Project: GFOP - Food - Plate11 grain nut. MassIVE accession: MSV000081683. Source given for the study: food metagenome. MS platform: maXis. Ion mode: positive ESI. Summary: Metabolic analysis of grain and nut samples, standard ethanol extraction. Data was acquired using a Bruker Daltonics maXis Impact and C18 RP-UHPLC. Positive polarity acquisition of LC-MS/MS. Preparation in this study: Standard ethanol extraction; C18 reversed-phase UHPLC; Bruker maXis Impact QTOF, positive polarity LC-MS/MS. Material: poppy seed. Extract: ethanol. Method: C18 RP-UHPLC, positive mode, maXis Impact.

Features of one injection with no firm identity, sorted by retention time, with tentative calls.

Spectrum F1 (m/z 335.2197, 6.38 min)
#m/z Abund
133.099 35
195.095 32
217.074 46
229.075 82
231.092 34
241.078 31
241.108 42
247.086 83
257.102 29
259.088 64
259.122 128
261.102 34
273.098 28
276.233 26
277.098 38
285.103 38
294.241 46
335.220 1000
Ion formula probably C18H32NaO4+. A better scan would help confirm this.

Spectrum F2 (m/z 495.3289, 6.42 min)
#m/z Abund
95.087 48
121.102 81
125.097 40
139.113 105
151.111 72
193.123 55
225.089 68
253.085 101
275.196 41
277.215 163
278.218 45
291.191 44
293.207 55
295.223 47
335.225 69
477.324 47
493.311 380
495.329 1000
No confident formula. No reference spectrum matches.

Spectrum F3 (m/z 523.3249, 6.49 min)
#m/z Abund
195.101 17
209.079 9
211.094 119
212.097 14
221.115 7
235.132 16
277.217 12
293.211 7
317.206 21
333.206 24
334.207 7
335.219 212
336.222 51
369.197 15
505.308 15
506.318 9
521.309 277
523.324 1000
Assigned ions: 235.132 C12H20NaO3+, 211.094 C9H16NaO4+, 195.101 C9H16NaO3+. Ion C27H48NaO8+, likely [M+Na]+ of C27H48O8; structure open.

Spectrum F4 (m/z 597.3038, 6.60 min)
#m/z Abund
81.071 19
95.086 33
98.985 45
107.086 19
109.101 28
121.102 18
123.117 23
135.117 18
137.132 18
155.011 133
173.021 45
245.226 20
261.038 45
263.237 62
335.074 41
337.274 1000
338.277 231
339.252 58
Main product ions: 337.274 C21H37O3+, 263.237 C18H31O+, 155.011 C3H8O5P+. Tentatively the lipid LPI 18:2 (C27H49O12P, [M+H]+).

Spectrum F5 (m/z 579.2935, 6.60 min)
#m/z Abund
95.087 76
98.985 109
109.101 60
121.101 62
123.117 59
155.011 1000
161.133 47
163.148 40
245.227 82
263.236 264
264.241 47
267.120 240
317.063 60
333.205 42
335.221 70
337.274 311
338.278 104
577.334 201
Fragments: 337.274 C21H37O3+, 155.011 C3H8O5P+, 98.985 H4O4P+. Ion formula probably C27H48O11P+. Likely class: Glycerophospholipids.

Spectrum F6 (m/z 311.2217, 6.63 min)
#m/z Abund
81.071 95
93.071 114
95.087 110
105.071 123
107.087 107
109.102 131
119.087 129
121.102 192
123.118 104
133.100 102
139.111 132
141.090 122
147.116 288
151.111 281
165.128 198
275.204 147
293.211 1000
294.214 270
Neutral losses: H2O to 293.211. Main product ions: 165.128 C11H17O+, 151.111 C10H15O+, 121.102 C9H13+. Ion C18H31O4+, likely [M+H]+ of C18H30O4; structure open.

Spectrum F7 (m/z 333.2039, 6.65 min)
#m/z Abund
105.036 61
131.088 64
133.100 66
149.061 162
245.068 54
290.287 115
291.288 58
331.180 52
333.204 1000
Composition C18H30NaO4+; not identified further. Another ion of the same compound would help confirm this.

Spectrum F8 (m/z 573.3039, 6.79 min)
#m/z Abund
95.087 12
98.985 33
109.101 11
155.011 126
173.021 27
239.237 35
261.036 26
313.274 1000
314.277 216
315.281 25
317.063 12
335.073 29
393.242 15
Main product ions: 313.274 C19H37O3+, 155.011 C3H8O5P+. Likely the lipid LPI 16:0 (C25H49O12P, [M+H]+).
